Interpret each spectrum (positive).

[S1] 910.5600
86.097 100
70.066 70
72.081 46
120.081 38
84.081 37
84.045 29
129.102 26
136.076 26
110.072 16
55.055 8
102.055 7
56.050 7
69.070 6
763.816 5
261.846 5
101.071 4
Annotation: Unassigned. It comes off at 2.2 min.

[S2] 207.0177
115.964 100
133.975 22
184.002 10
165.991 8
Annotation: Reads as inorganic or metal-containing ion. It comes off at 2.2 min.

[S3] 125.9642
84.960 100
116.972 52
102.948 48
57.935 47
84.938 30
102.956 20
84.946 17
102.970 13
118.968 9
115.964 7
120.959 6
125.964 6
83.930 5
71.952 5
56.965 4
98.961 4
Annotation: Reads as inorganic or metal-containing ion. It comes off at 2.3 min.

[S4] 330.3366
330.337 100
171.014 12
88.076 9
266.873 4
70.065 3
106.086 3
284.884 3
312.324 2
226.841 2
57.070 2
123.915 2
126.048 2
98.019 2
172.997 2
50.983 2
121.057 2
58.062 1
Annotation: Tentative composition C20H44NO2+. A better scan would help confirm this. It comes off at 2.6 min.

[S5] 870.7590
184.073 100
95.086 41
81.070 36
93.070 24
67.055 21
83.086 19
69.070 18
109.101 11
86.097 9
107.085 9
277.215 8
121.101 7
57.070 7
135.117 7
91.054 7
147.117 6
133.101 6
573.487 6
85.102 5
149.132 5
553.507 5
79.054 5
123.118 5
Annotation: Not annotated. It comes off at 2.7 min.

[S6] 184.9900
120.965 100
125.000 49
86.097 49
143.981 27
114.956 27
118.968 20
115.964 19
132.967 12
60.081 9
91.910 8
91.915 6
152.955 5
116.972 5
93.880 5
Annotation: Reads as inorganic or metal-containing ion. It comes off at 2.7 min.

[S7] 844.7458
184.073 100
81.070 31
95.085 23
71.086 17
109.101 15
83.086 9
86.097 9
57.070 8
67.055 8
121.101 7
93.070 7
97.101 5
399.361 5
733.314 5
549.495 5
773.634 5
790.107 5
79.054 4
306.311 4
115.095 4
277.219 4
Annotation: Unknown. It comes off at 2.7 min.

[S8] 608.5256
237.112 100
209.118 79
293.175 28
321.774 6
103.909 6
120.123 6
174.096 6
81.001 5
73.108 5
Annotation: Tentative composition C37H70NO5+. It comes off at 3.8 min.
Assigned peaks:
209.118 C12H17O3+
237.112 C13H17O4+
293.175 C17H25O4+

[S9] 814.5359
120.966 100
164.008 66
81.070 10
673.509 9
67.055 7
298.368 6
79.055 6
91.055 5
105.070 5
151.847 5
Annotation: Tentative composition C45H78NNaO8P+. Some main peaks are unassigned, so the spectrum may be mixed. It comes off at 4.0 min.

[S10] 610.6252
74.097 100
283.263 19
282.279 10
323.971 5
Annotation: Ranked ion formulas (unconfirmed): C38H80N3O2+ (81% of fragment height). The first would be C38H79N3O2 as [M+H]+. If C38H80N3O2+: main product ions: 283.263 C18H35O2+, 282.279 C18H36NO+, 74.097 C4H12N+. It comes off at 4.7 min.

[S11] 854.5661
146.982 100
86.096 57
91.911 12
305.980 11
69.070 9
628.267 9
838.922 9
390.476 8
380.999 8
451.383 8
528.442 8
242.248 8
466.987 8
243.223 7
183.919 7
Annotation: Unassigned. It comes off at 5.7 min.

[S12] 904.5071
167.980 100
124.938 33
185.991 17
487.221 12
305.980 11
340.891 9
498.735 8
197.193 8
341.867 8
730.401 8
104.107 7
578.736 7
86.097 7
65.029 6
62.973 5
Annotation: Not annotated. It comes off at 5.8 min.

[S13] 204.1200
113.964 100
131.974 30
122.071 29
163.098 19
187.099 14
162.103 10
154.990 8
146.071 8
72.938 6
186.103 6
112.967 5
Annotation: Not annotated. It comes off at 5.8 min.

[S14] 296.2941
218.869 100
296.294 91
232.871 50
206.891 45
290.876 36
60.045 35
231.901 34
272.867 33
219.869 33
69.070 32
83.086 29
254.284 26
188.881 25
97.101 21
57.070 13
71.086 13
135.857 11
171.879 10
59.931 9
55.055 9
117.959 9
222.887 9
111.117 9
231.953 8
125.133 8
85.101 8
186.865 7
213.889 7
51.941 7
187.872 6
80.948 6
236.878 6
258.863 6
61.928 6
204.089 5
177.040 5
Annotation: Tentative composition C19H38NO+. A better scan would help confirm this. Some main peaks are unassigned, so the spectrum may be mixed. It comes off at 5.9 min.

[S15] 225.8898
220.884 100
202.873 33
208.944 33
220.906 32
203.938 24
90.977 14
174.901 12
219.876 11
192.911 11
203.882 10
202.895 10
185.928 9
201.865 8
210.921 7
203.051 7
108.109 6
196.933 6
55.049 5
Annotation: Reads as inorganic or metal-containing ion. It comes off at 6.5 min.

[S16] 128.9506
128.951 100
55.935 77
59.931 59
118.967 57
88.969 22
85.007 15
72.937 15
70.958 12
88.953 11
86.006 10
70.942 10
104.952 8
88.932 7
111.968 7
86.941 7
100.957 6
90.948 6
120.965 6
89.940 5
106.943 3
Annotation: Reads as inorganic or metal-containing ion. It comes off at 10.2 min.

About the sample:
MS platform: Q Exactive
Run type: blank
Study: ABX 3D Mouse Plates 22-28
